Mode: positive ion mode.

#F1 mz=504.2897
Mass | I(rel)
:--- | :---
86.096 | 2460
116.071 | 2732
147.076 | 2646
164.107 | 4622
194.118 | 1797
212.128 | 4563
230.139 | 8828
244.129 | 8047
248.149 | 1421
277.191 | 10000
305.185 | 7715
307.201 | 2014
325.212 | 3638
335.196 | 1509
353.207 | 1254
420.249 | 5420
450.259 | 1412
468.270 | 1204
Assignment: Best ion formula, uncertain: C23H42N3O9+. Estimated probability 0.68. Eluted at 127 s.
Fragment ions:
  86.096: C5H12N+
  116.071: C5H10NO2+
  147.076: C5H11N2O3+
  164.107: C10H14NO+
  194.118: C11H16NO2+
  212.128: C11H18NO3+
  230.139: C11H20NO4+
  244.129: C10H18N3O4+
  248.149: C11H22NO5+
  277.191: C16H25N2O2+
  307.201: C17H27N2O3+
  325.212: C17H29N2O4+
  353.207: C18H29N2O5+
  420.249: C22H34N3O5+
  450.259: C23H36N3O6+
  468.270: C23H38N3O7+

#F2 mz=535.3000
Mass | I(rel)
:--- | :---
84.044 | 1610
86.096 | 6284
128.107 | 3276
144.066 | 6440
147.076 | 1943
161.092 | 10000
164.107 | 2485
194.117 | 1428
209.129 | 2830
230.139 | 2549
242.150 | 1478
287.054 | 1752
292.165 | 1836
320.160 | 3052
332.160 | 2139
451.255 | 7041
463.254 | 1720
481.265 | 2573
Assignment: Best ion formula, uncertain: C23H43N4O10+. Estimated probability 0.63. Eluted at 132 s.
Fragment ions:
  84.044: C4H6NO+
  86.096: C5H12N+
  128.107: C7H14NO+
  144.066: C6H10NO3+
  147.076: C5H11N2O3+
  161.092: C6H13N2O3+
  164.107: C10H14NO+
  194.117: C11H16NO2+
  209.129: C11H17N2O2+
  230.139: C11H20NO4+
  242.150: C11H20N3O3+
  287.054: C15H11O6+
  292.165: C15H22N3O3+
  481.265: C23H37N4O7+

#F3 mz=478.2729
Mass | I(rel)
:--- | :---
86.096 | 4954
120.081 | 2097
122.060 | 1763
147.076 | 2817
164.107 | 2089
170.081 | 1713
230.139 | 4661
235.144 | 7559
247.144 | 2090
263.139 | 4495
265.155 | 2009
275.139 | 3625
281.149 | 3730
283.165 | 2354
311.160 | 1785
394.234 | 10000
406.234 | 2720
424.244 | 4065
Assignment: Low-mass fragments fit 147.076 C5H11N2O3+, 120.081 C8H10N+, 86.096 C5H12N+. Possible markers: 120.081 (phenylalanine immonium), 86.096 (leucine or isoleucine immonium). Eluted at 130 s.

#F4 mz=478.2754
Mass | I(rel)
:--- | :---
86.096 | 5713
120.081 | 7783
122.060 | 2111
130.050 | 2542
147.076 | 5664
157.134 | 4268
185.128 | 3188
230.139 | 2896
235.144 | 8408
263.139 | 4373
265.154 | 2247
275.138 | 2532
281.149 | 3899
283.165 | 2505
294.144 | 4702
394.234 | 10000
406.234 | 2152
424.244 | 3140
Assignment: Mass differences fit 3 H2O to 424.244. Low-mass fragments fit 157.134 C8H17N2O+, 147.076 C5H11N2O3+, 130.050 C5H8NO3+, 120.081 C8H10N+, 86.096 C5H12N+. Possible markers: 120.081 (phenylalanine immonium), 86.096 (leucine or isoleucine immonium). Eluted at 136 s.

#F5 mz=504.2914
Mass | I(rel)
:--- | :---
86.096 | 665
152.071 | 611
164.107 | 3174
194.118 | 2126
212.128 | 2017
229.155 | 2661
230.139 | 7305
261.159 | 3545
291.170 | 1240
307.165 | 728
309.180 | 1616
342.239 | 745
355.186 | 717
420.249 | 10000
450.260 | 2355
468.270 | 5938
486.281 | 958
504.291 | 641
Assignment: Best ion formula, uncertain: C23H42N3O9+. Estimated probability 0.56. Eluted at 138 s.
Fragment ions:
  86.096: C5H12N+
  152.071: C8H10NO2+
  164.107: C10H14NO+
  194.118: C11H16NO2+
  212.128: C11H18NO3+
  229.155: C11H21N2O3+
  230.139: C11H20NO4+
  261.159: C15H21N2O2+
  309.180: C16H25N2O4+
  342.239: C17H32N3O4+
  355.186: C17H27N2O6+
  420.249: C22H34N3O5+
  450.260: C23H36N3O6+
  468.270: C23H38N3O7+
  486.281: C23H40N3O8+
  504.291: precursor

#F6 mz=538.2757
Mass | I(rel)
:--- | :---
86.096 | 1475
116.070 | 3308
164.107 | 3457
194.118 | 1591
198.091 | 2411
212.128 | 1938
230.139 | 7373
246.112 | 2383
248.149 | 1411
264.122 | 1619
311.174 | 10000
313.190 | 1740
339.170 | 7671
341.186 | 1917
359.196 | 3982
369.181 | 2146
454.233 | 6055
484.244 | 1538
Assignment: Ion C26H40N3O9+, likely [M+H]+ of C26H39N3O9; structure open. Estimated probability 0.76. Eluted at 128 s.
Fragment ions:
  86.096: C5H12N+
  116.070: C5H10NO2+
  164.107: C10H14NO+
  194.118: C11H16NO2+
  198.091: C13H12NO+
  212.128: C11H18NO3+
  230.139: C11H20NO4+
  246.112: C14H16NO3+
  248.149: C11H22NO5+
  264.122: C14H18NO4+
  311.174: C19H23N2O2+
  313.190: C19H25N2O2+
  341.186: C20H25N2O3+
  359.196: C20H27N2O4+
  454.233: C25H32N3O5+
  484.244: C26H34N3O6+
Structure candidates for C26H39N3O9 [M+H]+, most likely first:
  10% CC(C)CC(NCC(=O)C(O)C(O)C(O)CO)C(=O)NC(Cc1ccccc1)C(=O)N1CCCC1C(=O)O (in silico)
  90% none of these

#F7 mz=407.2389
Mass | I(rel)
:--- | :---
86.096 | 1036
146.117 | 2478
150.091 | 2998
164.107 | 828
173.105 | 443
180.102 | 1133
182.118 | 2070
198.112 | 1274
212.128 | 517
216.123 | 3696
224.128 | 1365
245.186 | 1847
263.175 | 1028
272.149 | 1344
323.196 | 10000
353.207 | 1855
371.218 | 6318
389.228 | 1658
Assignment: Mass differences fit H2O to 389.228, 2 H2O to 371.218, 3 H2O to 353.207, C6H10O5 to 245.186. Tentative formulas, best first: C18H35N2O8+ 0.72. The first would be C18H34N2O8 as [M+H]+. Assuming C18H35N2O8+: fragment formulas: 389.228 C18H33N2O7+, 371.218 C18H31N2O6+, 353.207 C18H29N2O5+, 323.196 C17H27N2O4+, 272.149 C13H22NO5+, 263.175 C15H23N2O2+, 245.186 C12H25N2O3+, 216.123 C10H18NO4+, 212.128 C11H18NO3+, 198.112 C10H16NO3+, 182.118 C10H16NO2+, 180.102 C10H14NO2+, 164.107 C10H14NO+, 150.091 C9H12NO+, 146.117 C7H16NO2+, 86.096 C5H12N+. Eluted at 129 s.

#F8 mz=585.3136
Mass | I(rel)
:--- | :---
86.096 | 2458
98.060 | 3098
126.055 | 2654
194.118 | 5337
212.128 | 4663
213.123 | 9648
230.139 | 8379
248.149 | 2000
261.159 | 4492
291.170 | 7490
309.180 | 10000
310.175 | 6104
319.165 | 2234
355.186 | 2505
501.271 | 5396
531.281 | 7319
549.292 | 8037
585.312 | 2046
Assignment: Ion C27H45N4O10+, likely [M+H]+ of C27H44N4O10; structure open. Estimated probability 0.88. Eluted at 128 s.
Fragment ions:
  86.096: C5H12N+
  98.060: C5H8NO+
  126.055: C6H8NO2+
  194.118: C11H16NO2+
  212.128: C11H18NO3+
  213.123: C10H17N2O3+
  230.139: C11H20NO4+
  248.149: C11H22NO5+
  261.159: C15H21N2O2+
  291.170: C16H23N2O3+
  309.180: C16H25N2O4+
  310.175: C15H24N3O4+
  319.165: C17H23N2O4+
  355.186: C17H27N2O6+
  531.281: C27H39N4O7+
  549.292: C27H41N4O8+
  585.312: precursor
Structure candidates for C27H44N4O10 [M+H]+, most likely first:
  11% CC(C)CC(NCC(=O)C(O)C(O)C(O)CO)C(=O)N1CCCC1C(=O)N1CCCC1C(=O)N1CCCC1C(=O)O (in silico)
  3% CCC(C)C(NCC(=O)C(O)C(O)C(O)CO)C(=O)N1CCCC1C(=O)N1CCCC1C(=O)N1CCCC1C(=O)O (in silico)
  86% none of these

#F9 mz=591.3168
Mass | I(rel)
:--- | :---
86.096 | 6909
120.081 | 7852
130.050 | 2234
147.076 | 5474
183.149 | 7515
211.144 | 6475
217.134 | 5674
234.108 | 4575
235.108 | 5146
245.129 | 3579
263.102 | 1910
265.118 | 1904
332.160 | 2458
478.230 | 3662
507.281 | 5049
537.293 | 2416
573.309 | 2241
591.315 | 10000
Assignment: Ion C28H43N6O8+, likely [M+H]+ of C28H42N6O8; structure open. Class: Polypeptides. This scan alone may not settle the call. Estimated probability 0.79. Eluted at 139 s.
Fragment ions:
  86.096: C5H12N+
  120.081: C8H10N+
  130.050: C5H8NO3+
  147.076: C5H11N2O3+
  183.149: C10H19N2O+
  211.144: C11H19N2O2+
  217.134: C13H17N2O+
  234.108: C8H16N3O5+
  235.108: C12H15N2O3+
  245.129: C14H17N2O2+
  263.102: C13H15N2O4+
  265.118: C13H17N2O4+
  332.160: C17H22N3O4+
  478.230: C22H32N5O7+
  507.281: C25H39N4O7+
  537.293: C26H41N4O8+
  591.315: precursor
Structure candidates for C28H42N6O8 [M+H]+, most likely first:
  6% CC(C)CC(N)C(=O)N1CCCC1C(=O)NC(Cc1ccccc1)C(=O)NC(CO)C(=O)NC(CCC(N)=O)C(=O)O (in silico)
  4% CCC(C)C(N)C(=O)N1CCCC1C(=O)NC(Cc1ccccc1)C(=O)NC(CO)C(=O)NC(CCC(N)=O)C(=O)O (in silico)
  90% none of these

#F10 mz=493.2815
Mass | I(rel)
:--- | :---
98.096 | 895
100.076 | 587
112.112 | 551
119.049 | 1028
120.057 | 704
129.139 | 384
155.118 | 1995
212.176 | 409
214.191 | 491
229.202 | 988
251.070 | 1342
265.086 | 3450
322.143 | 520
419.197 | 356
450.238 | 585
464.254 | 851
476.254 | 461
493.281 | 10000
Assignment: Tentatively O=C1C2c3cc(ccc3OC2c2ccc(O)cc2)C2CC(O)=NCCCN1CCCCNCCCN2 or a related isomer (C28H36N4O4, [M+H]+). Class: 2-arylbenzofuran flavonoids. Estimated probability 0.52. Eluted at 130 s.
Fragment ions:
  98.096: C6H12N+
  100.076: C5H10NO+
  112.112: C7H14N+
  119.049: C8H7O+
  120.057: C8H8O+•
  129.139: C7H17N2+
  155.118: C8H15N2O+
  212.176: C11H22N3O+
  214.191: C11H24N3O+
  229.202: C11H25N4O+
  251.070: C16H11O3+
  265.086: C17H13O3+
  322.143: C20H20NO3+
  419.197: C25H27N2O4+
  450.238: C26H32N3O4+
  464.254: C27H34N3O4+
  476.254: C28H34N3O4+
  493.281: precursor
Structure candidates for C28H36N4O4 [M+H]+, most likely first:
  35% O=C1C2c3cc(ccc3OC2c2ccc(O)cc2)C2CC(O)=NCCCN1CCCCNCCCN2
  12% O=C1CC2NCCCNCCCCN(CCCN1)C(=O)C=Cc1ccc(O)c(c1)Oc1ccc2cc1
  11% O=C1CC2NCCCNCCCCN(CCCN1)C(=O)C1c3c(cccc32)OC1c1ccc(O)cc1
  6% O=C1CC2NCCCCNCCCN(CCCN1)C(=O)C1c3cc2ccc3OC1c1ccc(O)cc1
  36% none of these

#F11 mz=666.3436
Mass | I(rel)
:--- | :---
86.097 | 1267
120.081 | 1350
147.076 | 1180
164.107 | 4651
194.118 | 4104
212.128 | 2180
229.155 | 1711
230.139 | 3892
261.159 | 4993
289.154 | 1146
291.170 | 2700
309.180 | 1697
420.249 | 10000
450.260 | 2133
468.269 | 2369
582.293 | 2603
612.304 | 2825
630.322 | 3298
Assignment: Best ion formula, uncertain: C28H49N7NaO10+. This ion alone may not settle the call. Estimated probability 0.74. Eluted at 134 s.
Fragment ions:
  86.097: C5H12N+
  120.081: C8H10N+
  147.076: C5H11N2O3+
  164.107: C10H14NO+
  194.118: C11H16NO2+
  212.128: C11H18NO3+
  229.155: C11H21N2O3+
  261.159: C15H21N2O2+
  291.170: C16H23N2O3+

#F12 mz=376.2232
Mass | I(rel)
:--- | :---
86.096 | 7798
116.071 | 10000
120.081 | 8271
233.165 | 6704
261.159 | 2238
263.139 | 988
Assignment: Tentatively Leu-Phe-Pro, CC(C)CC(N)C(=O)NC(Cc1ccccc1)C(=O)N1CCCC1C(=O)O or a related isomer (C20H29N3O4, [M+H]+). Estimated probability 0.52. Eluted at 136 s.
Fragment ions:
  86.096: C5H12N+
  116.071: C5H10NO2+
  120.081: C8H10N+
  233.165: C14H21N2O+
  261.159: C15H21N2O2+
  263.139: C14H19N2O3+
Structure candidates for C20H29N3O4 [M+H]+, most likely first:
  25% Leu-Phe-Pro, CC(C)CC(N)C(=O)NC(Cc1ccccc1)C(=O)N1CCCC1C(=O)O
  9% Ile-Phe-Pro, CCC(C)C(N)C(=O)NC(Cc1ccccc1)C(=O)N1CCCC1C(=O)O
  4% Phe-Leu-Pro, CC(C)CC(NC(=O)C(N)Cc1ccccc1)C(=O)N1CCCC1C(=O)O
  4% Phe-Ile-Pro, CCC(C)C(NC(=O)C(N)Cc1ccccc1)C(=O)N1CCCC1C(=O)O
  58% none of these

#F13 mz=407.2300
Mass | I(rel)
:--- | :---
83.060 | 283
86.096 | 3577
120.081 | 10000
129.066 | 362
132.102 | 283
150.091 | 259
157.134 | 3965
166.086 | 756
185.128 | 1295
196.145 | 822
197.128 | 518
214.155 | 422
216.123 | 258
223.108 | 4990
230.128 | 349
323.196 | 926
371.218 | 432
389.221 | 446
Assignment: Tentatively Gln-Leu-Phe, CC(C)CC(NC(=O)C(N)CCC(N)=O)C(=O)NC(Cc1ccccc1)C(=O)O or a related isomer (C20H30N4O5, [M+H]+). Class: Polypeptides. Estimated probability 0.52. Eluted at 138 s.
Fragment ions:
  86.096: C5H12N+
  120.081: C8H10N+
  157.134: C8H17N2O+
  166.086: C9H12NO2+
  185.128: C9H17N2O2+
  196.145: C10H18N3O+
  197.128: C10H17N2O2+
  214.155: C10H20N3O2+
  223.108: C11H15N2O3+
  323.196: C17H27N2O4+
Structure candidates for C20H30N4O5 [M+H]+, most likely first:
  43% Gln-Leu-Phe, CC(C)CC(NC(=O)C(N)CCC(N)=O)C(=O)NC(Cc1ccccc1)C(=O)O
  12% Gln-Ile-Phe, CCC(C)C(NC(=O)C(N)CCC(N)=O)C(=O)NC(Cc1ccccc1)C(=O)O
  45% none of these

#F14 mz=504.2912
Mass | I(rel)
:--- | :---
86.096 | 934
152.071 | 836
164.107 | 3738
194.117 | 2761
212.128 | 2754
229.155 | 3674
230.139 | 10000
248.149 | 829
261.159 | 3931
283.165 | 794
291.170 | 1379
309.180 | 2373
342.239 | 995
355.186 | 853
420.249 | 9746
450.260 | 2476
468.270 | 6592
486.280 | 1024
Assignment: Best ion formula, uncertain: C23H42N3O9+. Estimated probability 0.56. Eluted at 132 s.
Fragment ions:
  86.096: C5H12N+
  152.071: C8H10NO2+
  164.107: C10H14NO+
  194.117: C11H16NO2+
  212.128: C11H18NO3+
  229.155: C11H21N2O3+
  230.139: C11H20NO4+
  248.149: C11H22NO5+
  261.159: C15H21N2O2+
  283.165: C14H23N2O4+
  309.180: C16H25N2O4+
  342.239: C17H32N3O4+
  355.186: C17H27N2O6+
  420.249: C22H34N3O5+
  450.260: C23H36N3O6+
  468.270: C23H38N3O7+
  486.280: C23H40N3O8+

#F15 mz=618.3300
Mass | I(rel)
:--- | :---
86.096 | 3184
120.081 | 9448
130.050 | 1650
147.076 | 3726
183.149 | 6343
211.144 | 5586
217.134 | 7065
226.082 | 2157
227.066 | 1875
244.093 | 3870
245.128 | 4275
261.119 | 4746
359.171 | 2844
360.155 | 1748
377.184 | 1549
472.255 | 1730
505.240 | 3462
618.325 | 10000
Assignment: Low-mass fragments fit 147.076 C5H11N2O3+, 130.050 C5H8NO3+, 120.081 C8H10N+, 86.096 C5H12N+. Possible markers: 120.081 (phenylalanine immonium), 86.096 (leucine or isoleucine immonium). Eluted at 131 s.

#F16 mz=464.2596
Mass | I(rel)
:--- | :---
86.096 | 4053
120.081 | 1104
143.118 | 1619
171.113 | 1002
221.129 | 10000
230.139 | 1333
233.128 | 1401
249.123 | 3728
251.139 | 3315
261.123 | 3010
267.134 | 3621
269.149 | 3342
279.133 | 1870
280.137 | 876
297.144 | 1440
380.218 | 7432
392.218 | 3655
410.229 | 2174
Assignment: Mass differences fit 3 H2O to 410.229. Low-mass fragments fit 120.081 C8H10N+, 86.096 C5H12N+. Possible markers: 86.096 (leucine or isoleucine immonium). Eluted at 129 s.

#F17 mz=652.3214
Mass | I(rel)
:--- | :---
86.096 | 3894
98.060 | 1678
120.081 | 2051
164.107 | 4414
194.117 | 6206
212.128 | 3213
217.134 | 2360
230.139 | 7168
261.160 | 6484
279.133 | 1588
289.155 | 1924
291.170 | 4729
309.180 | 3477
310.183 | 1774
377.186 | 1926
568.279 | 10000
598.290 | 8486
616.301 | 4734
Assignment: Ion C30H46N5O11+, likely [M+H]+ of C30H45N5O11; structure open. Estimated probability 0.72. Eluted at 135 s.
Fragment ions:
  86.096: C5H12N+
  98.060: C5H8NO+
  120.081: C8H10N+
  164.107: C10H14NO+
  194.117: C11H16NO2+
  212.128: C11H18NO3+
  217.134: C13H17N2O+
  230.139: C11H20NO4+
  261.160: C15H21N2O2+
  289.155: C16H21N2O3+
  291.170: C16H23N2O3+
  309.180: C16H25N2O4+
  377.186: C11H29N4O10+
  568.279: C29H38N5O7+
  598.290: C30H40N5O8+
  616.301: C30H42N5O9+

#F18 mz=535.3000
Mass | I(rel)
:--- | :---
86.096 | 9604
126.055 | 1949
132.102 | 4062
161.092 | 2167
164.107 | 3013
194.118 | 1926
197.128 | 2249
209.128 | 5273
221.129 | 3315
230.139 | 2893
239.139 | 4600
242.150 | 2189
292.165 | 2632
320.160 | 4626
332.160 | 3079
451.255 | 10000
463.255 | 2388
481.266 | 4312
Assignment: Low-mass fragments fit 161.092 C6H13N2O3+, 86.096 C5H12N+. Possible markers: 86.096 (leucine or isoleucine immonium). Tentative formulas, best first: C28H43N2O8+ 0.12. Eluted at 136 s.

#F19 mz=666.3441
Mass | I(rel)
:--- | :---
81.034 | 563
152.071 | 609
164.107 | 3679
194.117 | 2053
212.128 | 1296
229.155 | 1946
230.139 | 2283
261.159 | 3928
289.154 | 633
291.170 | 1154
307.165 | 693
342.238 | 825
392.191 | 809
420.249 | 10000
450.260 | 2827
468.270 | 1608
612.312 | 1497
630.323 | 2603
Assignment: Mass differences fit 2 H2O to 630.323, 3 H2O to 612.312. Tentative formulas, best first: C29H52N3O14+ 0.39. Eluted at 128 s.

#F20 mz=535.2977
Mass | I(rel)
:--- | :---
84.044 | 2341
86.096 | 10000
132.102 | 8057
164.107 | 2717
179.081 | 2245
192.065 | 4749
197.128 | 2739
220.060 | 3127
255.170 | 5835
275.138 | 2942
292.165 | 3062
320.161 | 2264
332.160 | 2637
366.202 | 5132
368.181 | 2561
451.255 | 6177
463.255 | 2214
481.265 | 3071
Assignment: Mass differences fit 3 H2O to 481.265. Low-mass fragments fit 86.096 C5H12N+, 84.044 C4H6NO+. Possible markers: 86.096 (leucine or isoleucine immonium), 84.044 (glutamate or glutamine fragment). Tentative formulas, best first: C23H43N4O10+ 0.30. Eluted at 127 s.

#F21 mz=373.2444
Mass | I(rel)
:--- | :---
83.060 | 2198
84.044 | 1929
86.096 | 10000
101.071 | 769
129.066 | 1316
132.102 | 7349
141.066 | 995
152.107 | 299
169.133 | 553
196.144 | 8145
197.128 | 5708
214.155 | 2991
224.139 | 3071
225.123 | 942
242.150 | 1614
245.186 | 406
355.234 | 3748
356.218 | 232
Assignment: Tentatively Gln-Leu-Ile, CCC(C)C(NC(=O)C(CC(C)C)NC(=O)C(N)CCC(N)=O)C(=O)O or a related isomer (C17H32N4O5, [M+H]+). Class: Carboxylic acids and derivatives. Estimated probability 0.52. Eluted at 131 s.
Fragment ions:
  83.060: C4H7N2+
  84.044: C4H6NO+
  86.096: C5H12N+
  101.071: C4H9N2O+
  129.066: C5H9N2O2+
  132.102: C6H14NO2+
  141.066: C6H9N2O2+
  169.133: C9H17N2O+
  196.144: C10H18N3O+
  197.128: C10H17N2O2+
  214.155: C10H20N3O2+
  224.139: C11H18N3O2+
  225.123: C11H17N2O3+
  242.150: C11H20N3O3+
  245.186: C12H25N2O3+
  355.234: C17H31N4O4+
Structure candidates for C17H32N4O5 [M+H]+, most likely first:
  13% Gln-Ile-Leu, CCC(C)C(NC(=O)C(N)CCC(N)=O)C(=O)NC(CC(C)C)C(=O)O
  12% Gln-Leu-Leu, CC(C)CC(NC(=O)C(CC(C)C)NC(=O)C(N)CCC(N)=O)C(=O)O
  8% Gln-Leu-Ile, CCC(C)C(NC(=O)C(CC(C)C)NC(=O)C(N)CCC(N)=O)C(=O)O
  6% Gln-Ile-Ile, CCC(C)C(NC(=O)C(NC(=O)C(N)CCC(N)=O)C(C)CC)C(=O)O
  61% none of these

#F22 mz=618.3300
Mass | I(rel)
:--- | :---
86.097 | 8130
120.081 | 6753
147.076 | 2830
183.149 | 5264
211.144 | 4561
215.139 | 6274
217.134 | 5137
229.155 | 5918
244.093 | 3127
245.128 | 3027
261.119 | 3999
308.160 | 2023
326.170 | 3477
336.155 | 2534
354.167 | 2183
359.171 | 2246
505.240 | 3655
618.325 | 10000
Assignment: Low-mass fragments fit 147.076 C5H11N2O3+, 120.081 C8H10N+, 86.097 C5H12N+. Possible markers: 120.081 (phenylalanine immonium), 86.097 (leucine or isoleucine immonium). Eluted at 137 s.

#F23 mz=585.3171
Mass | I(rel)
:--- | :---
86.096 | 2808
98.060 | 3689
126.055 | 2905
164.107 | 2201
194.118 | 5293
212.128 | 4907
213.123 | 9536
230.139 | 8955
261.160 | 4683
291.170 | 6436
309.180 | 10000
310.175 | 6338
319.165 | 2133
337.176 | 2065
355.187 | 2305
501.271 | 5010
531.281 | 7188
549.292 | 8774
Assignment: Ion C27H45N4O10+, likely [M+H]+ of C27H44N4O10; structure open. Estimated probability 0.88. Eluted at 133 s.
Fragment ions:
  86.096: C5H12N+
  98.060: C5H8NO+
  126.055: C6H8NO2+
  164.107: C10H14NO+
  194.118: C11H16NO2+
  212.128: C11H18NO3+
  213.123: C10H17N2O3+
  230.139: C11H20NO4+
  261.160: C15H21N2O2+
  291.170: C16H23N2O3+
  309.180: C16H25N2O4+
  310.175: C15H24N3O4+
  319.165: C17H23N2O4+
  337.176: C17H25N2O5+
  355.187: C17H27N2O6+
  531.281: C27H39N4O7+
  549.292: C27H41N4O8+
Structure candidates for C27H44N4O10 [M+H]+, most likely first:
  11% CC(C)CC(NCC(=O)C(O)C(O)C(O)CO)C(=O)N1CCCC1C(=O)N1CCCC1C(=O)N1CCCC1C(=O)O (in silico)
  3% CCC(C)C(NCC(=O)C(O)C(O)C(O)CO)C(=O)N1CCCC1C(=O)N1CCCC1C(=O)N1CCCC1C(=O)O (in silico)
  86% none of these

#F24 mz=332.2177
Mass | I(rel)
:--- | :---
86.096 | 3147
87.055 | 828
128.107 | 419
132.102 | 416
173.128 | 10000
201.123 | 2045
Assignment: Tentatively Ser-Ile-Leu, CCC(C)C(NC(=O)C(N)CO)C(=O)NC(CC(C)C)C(=O)O or a related isomer (C15H29N3O5, [M+H]+). Class: Carboxylic acids and derivatives. Estimated probability 0.51. Eluted at 136 s.
Fragment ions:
  86.096: C5H12N+
  87.055: C3H7N2O+
  128.107: C7H14NO+
  132.102: C6H14NO2+
  173.128: C8H17N2O2+
  201.123: C9H17N2O3+
Structure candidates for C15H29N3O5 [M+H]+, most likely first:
  16% Ser-Ile-Ile, CCC(C)C(NC(=O)C(NC(=O)C(N)CO)C(C)CC)C(=O)O
  10% Ser-Ile-Leu, CCC(C)C(NC(=O)C(N)CO)C(=O)NC(CC(C)C)C(=O)O
  4% Ser-Leu-Leu, CC(C)CC(NC(=O)C(CC(C)C)NC(=O)C(N)CO)C(=O)O
  4% Ser-Leu-Ile, CCC(C)C(NC(=O)C(CC(C)C)NC(=O)C(N)CO)C(=O)O
  66% none of these

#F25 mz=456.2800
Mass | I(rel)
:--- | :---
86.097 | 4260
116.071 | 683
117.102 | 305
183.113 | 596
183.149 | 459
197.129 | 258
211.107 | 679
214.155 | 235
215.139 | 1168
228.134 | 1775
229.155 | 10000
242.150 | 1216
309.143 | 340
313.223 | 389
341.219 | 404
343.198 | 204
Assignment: Ion C21H38N5O6+, likely [M+H]+ of C21H37N5O6; structure open. This scan alone may not settle the call. Estimated probability 0.85. Eluted at 133 s.
Fragment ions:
  86.097: C5H12N+
  116.071: C5H10NO2+
  183.113: C9H15N2O2+
  183.149: C10H19N2O+
  211.107: C10H15N2O3+
  215.139: C10H19N2O3+
  228.134: C10H18N3O3+
  229.155: C11H21N2O3+
  242.150: C11H20N3O3+
  341.219: C16H29N4O4+
Structure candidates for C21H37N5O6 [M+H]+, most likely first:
  21% Gln-Leu-Val-Pro, CC(C)CC(NC(=O)C(N)CCC(N)=O)C(=O)NC(C(=O)N1CCCC1C(=O)O)C(C)C
  79% none of these

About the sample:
Species: Zea mays, Bacillus subtilis
MS platform: Q-Exactive
Preparation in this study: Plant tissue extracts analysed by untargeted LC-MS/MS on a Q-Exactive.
Sample: time: time point T2; material: seed
Data set: Corn Time Laps II
